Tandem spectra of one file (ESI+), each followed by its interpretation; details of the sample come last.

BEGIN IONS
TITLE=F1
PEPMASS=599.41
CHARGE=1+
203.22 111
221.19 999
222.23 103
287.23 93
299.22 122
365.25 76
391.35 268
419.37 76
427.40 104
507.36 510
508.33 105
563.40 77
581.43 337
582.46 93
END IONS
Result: Tentative composition C40H55O4+. The call may need more than this one scan. It comes off at 42.0 min. CE 35.

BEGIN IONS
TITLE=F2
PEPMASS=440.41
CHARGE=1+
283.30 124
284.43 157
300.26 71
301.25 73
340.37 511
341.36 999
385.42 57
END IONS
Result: Tentative composition C27H54NO3+. The call may need more than this one scan. It comes off at 42.6 min. CE 35.

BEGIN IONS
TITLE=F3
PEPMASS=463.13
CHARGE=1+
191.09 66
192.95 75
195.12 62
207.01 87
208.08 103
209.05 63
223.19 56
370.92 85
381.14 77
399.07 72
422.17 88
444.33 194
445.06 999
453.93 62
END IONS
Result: Tentative composition C23H22F3N2O3S+. The call may need more than this one scan. It comes off at 42.4 min. CE 35.

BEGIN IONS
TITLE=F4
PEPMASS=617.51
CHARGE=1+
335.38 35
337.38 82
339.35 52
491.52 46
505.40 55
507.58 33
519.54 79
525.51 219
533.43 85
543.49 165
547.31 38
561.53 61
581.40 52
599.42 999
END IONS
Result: Tentative composition C39H69O5+. A better scan would help confirm this. It comes off at 44.1 min. CE 35.

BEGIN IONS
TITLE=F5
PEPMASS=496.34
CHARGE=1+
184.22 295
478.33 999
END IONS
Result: Tentative composition C24H51NO7P+. A better scan would help confirm this. It comes off at 42.2 min. CE 35.

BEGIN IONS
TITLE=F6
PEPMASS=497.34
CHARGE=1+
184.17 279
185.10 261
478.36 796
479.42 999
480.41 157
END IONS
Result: Tentative composition C24H51NO7P+. What was isolated is the M+1 isotope of that ion. It comes off at 42.2 min. CE 35.

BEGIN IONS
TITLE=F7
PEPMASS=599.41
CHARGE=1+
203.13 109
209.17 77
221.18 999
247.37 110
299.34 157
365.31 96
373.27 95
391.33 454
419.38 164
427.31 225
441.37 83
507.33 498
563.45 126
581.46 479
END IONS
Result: Tentative composition C40H55O4+. The call may need more than this one scan. It comes off at 42.3 min. CE 35.

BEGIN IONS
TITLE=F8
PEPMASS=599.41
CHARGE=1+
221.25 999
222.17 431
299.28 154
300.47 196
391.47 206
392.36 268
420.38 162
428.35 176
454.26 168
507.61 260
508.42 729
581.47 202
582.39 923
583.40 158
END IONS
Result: Tentative composition C40H55O4+. The call may need more than this one scan. It comes off at 42.4 min. CE 35.

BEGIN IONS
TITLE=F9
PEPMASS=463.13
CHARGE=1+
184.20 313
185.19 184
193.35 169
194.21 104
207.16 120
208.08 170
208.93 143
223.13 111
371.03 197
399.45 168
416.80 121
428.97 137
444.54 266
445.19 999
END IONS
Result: Tentative composition C23H22F3N2O3S+. The call may need more than this one scan. It comes off at 42.9 min. CE 35.

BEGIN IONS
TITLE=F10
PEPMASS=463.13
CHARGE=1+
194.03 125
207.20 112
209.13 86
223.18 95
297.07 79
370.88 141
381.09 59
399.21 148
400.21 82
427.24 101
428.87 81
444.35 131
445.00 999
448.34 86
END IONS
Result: Tentative composition C23H22F3N2O3S+. The call may need more than this one scan. It comes off at 43.4 min. CE 35.

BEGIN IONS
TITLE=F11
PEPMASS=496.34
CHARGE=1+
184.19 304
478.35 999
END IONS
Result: Tentative composition C24H51NO7P+. A better scan would help confirm this. It comes off at 42.2 min. CE 35.

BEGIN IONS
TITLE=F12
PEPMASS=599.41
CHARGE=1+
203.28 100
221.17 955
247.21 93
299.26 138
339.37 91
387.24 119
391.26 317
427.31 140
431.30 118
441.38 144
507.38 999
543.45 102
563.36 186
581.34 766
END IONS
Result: Tentative composition C40H55O4+. The call may need more than this one scan. It comes off at 42.5 min. CE 35.

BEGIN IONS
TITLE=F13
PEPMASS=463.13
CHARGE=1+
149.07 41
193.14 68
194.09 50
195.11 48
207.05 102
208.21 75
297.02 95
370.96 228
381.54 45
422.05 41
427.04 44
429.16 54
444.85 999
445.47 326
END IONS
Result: Tentative composition C23H22F3N2O3S+. The call may need more than this one scan. It comes off at 44.1 min. CE 35.

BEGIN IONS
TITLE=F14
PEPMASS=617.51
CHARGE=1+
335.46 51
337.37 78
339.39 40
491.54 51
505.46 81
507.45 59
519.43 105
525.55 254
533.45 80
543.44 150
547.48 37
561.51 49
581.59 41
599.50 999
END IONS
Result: Tentative composition C39H69O5+. A better scan would help confirm this. It comes off at 44.0 min. CE 35.

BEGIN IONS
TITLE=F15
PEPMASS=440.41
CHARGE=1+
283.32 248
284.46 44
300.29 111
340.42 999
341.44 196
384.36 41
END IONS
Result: Tentative composition C27H54NO3+. The call may need more than this one scan. It comes off at 42.6 min. CE 35.

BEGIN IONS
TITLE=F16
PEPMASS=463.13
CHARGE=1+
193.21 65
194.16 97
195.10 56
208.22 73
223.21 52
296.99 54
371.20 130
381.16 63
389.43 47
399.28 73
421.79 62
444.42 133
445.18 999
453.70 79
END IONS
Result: Tentative composition C23H22F3N2O3S+. The call may need more than this one scan. It comes off at 43.9 min. CE 35.

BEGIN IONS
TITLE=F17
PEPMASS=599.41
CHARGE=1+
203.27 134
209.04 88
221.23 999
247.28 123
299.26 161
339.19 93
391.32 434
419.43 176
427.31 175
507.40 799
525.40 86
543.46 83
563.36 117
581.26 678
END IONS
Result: Tentative composition C40H55O4+. The call may need more than this one scan. It comes off at 42.5 min. CE 35.

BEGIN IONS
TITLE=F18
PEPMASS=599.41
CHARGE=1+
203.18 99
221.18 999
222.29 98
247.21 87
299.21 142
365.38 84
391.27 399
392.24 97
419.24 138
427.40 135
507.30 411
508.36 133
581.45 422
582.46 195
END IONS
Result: Tentative composition C40H55O4+. The call may need more than this one scan. It comes off at 42.4 min. CE 35.

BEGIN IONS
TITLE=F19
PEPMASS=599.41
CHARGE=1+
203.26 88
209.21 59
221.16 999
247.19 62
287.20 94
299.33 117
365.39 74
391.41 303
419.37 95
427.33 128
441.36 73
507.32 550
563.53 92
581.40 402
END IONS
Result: Tentative composition C40H55O4+. The call may need more than this one scan. It comes off at 42.0 min. CE 35.

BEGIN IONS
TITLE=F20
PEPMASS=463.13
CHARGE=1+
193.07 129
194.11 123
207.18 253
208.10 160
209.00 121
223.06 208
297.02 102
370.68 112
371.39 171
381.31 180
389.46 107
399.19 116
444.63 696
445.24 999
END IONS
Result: Tentative composition C23H22F3N2O3S+. The call may need more than this one scan. It comes off at 43.7 min. CE 35.

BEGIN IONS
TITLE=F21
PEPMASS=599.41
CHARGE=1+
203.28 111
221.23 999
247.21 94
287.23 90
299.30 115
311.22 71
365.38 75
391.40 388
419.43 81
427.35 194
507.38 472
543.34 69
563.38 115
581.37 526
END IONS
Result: Tentative composition C40H55O4+. The call may need more than this one scan. It comes off at 41.9 min. CE 35.

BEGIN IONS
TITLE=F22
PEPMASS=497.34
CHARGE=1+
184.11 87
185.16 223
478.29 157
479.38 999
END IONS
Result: Tentative composition C24H51NO7P+. What was isolated is the M+1 isotope of that ion. It comes off at 42.2 min. CE 35.

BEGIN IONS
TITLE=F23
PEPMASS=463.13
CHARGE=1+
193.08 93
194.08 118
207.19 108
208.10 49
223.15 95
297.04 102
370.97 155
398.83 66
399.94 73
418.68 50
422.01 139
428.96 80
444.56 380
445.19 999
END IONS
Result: Tentative composition C23H22F3N2O3S+. The call may need more than this one scan. It comes off at 42.6 min. CE 35.

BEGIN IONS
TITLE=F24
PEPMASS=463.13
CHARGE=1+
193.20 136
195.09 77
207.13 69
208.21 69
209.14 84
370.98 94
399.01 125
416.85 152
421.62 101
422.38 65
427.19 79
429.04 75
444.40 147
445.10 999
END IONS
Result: Tentative composition C23H22F3N2O3S+. The call may need more than this one scan. It comes off at 41.9 min. CE 35.

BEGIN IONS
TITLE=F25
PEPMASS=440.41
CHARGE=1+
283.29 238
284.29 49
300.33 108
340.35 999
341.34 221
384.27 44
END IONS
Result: Tentative composition C27H54NO3+. The call may need more than this one scan. It comes off at 42.5 min. CE 35.

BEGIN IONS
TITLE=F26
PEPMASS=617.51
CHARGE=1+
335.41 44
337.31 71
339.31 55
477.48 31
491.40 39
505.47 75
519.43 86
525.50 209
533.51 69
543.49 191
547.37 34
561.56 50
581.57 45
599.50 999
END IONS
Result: Tentative composition C39H69O5+. A better scan would help confirm this. It comes off at 44.0 min. CE 35.

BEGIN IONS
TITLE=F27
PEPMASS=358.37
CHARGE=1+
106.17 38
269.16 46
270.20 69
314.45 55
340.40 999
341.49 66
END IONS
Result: Tentative composition C22H48NO2+. The call may need more than this one scan. It comes off at 42.4 min. CE 35.

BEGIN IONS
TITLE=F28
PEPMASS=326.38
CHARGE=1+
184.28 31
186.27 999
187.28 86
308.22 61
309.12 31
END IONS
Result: Tentative composition C22H48N+. The call may need more than this one scan. It comes off at 43.0 min. CE 35.

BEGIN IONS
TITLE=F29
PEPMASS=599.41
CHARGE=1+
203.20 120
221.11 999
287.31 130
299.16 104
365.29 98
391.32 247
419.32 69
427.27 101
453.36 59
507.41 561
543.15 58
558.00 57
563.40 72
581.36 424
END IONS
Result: Tentative composition C40H55O4+. The call may need more than this one scan. It comes off at 42.1 min. CE 35.

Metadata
Listed for the study as a whole: Physcomitrium patens, blank sample
MS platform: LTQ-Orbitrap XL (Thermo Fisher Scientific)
Sample: tissue: gametophore; organism: Physcomitrium patens; strain: Gransden; treatment: 15N treatment
Title: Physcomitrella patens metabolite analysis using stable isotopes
